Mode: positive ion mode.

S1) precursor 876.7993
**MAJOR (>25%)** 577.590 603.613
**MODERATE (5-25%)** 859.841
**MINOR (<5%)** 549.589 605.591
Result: Ion C55H106NO6+, likely [M+NH4]+ of C55H102O6; structure open. A better scan would help confirm this. Retention time: 28.2 min.

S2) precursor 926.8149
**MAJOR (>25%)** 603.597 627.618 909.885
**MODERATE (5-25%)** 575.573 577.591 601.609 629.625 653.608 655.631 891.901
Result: Tentative composition C59H108NO6+. A better scan would help confirm this. Retention time: 28.0 min.

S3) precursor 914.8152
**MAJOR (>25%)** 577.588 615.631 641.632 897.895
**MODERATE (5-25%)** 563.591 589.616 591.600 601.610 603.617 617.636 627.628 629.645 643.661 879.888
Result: Tentative composition C58H108NO6+. Retention time: 28.2 min.

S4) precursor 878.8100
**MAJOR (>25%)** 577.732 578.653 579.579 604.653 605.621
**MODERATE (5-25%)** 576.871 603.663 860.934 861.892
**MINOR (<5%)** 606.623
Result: Tentative composition C55H106NO6+. What was isolated is the M+2 isotope of that ion. Retention time: 28.2 min.

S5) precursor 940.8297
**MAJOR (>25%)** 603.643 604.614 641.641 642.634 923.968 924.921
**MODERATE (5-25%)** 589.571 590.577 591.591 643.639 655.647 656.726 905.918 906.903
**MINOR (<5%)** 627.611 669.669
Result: Main product ions: 603.643 C42H83O+, 589.571 C43H73+. Tentative composition C60H110NO6+. Some main peaks are unassigned, so the spectrum may be mixed. Retention time: 28.1 min.

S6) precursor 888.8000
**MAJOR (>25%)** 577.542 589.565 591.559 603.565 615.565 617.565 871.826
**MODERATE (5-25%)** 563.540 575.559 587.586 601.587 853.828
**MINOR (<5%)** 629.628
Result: Tentative composition C56H106NO6+. A better scan would help confirm this. Retention time: 28.1 min.

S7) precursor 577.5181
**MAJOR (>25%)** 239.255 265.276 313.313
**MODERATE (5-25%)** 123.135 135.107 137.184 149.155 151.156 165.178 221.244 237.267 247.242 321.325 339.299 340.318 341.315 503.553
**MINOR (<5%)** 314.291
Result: Tentative composition C37H69O4+. A better scan would help confirm this. Retention time: 28.1 min.

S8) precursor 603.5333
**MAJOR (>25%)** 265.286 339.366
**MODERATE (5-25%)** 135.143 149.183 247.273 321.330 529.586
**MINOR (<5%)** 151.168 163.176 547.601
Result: Tentative composition C39H71O4+. A better scan would help confirm this. Retention time: 28.2 min.

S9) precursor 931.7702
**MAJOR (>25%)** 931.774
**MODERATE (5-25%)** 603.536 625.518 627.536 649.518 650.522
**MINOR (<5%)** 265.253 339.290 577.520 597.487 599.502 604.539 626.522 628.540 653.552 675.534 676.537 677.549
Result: Tentative composition C59H104NaO6+. Retention time: 28.1 min.

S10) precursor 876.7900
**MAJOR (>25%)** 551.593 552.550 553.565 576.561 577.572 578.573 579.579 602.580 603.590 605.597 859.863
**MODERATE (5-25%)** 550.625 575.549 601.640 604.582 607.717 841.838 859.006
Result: Tentative composition C55H104NO6+. What was isolated is the M+2 isotope of that ion. Retention time: 28.0 min.

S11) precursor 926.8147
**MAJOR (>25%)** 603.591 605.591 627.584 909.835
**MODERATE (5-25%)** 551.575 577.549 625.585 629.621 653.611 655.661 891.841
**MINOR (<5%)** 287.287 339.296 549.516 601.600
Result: The ion is C59H108NO6+. A better scan would help confirm this. Retention time: 28.2 min.

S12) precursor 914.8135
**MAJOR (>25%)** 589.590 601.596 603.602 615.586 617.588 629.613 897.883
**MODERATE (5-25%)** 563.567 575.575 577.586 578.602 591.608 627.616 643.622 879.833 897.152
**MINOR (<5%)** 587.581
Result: Tentative composition C58H108NO6+. A better scan would help confirm this. Retention time: 28.0 min.

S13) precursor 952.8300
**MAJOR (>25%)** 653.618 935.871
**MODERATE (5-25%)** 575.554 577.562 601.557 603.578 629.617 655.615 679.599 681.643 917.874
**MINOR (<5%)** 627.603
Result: The ion is C61H110NO6+. A better scan would help confirm this. Some main peaks are unassigned, so the spectrum may be mixed. Retention time: 28.1 min.

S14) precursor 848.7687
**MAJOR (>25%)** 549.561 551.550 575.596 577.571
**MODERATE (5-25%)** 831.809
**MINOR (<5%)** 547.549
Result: The ion is C53H102NO6+. A better scan would help confirm this. Retention time: 28.0 min.

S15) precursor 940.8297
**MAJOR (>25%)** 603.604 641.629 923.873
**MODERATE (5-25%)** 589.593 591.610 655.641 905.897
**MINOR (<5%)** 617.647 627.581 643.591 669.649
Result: Tentative composition C60H110NO6+. Some main peaks are unassigned, so the spectrum may be mixed. Retention time: 28.1 min.

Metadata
Organism: Homo sapiens
MS platform: LTQ Orbitrap Velos
Method: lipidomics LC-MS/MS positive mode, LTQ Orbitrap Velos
Material: hepatocarcinoma cell line cells
Treatment: Ebola virus infection
Time: 24 h
Extract: chloroform/methanol lipid phase (MPLEx)
Data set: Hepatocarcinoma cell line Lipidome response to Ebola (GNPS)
